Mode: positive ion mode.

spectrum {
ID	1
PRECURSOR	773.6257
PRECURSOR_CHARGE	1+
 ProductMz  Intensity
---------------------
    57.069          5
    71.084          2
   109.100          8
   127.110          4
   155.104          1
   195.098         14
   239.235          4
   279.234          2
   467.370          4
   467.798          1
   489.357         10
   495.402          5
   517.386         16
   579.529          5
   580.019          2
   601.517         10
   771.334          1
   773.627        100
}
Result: Fragment formulas: 517.386 C30H54NaO5+, 195.098 C9H16NaO3+. C46H86NaO7+; most likely C46H86O7 as [M+Na]+. No structure assigned. Class: Glycerolipids. tR 18.8 min.

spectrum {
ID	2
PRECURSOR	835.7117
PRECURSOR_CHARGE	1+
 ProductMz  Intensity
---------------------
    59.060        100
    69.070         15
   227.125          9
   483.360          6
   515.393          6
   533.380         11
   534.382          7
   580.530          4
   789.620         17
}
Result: Low-mass fragments fit 69.070 C5H9+, 59.060 C2H7N2+. No confident formula. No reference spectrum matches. tR 18.8 min.

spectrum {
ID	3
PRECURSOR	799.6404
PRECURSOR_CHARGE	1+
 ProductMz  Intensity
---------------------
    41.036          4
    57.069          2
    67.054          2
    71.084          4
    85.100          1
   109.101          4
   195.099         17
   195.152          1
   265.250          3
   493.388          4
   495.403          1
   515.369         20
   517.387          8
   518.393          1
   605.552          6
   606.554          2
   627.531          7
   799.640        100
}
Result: Fragments: 515.369 C30H52NaO5+, 195.099 C9H16NaO3+. Ion formula probably C48H88NaO7+. tR 18.8 min.

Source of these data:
Species: Aspergillus section Flavi
Acquired on: Agilent Quadrupole Time-of-Flight LC/MS
Time: 7 days
Medium: Czapek yeast agar (CYA)
Extract: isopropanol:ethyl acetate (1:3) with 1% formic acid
Material: agar culture plugs
Dataset: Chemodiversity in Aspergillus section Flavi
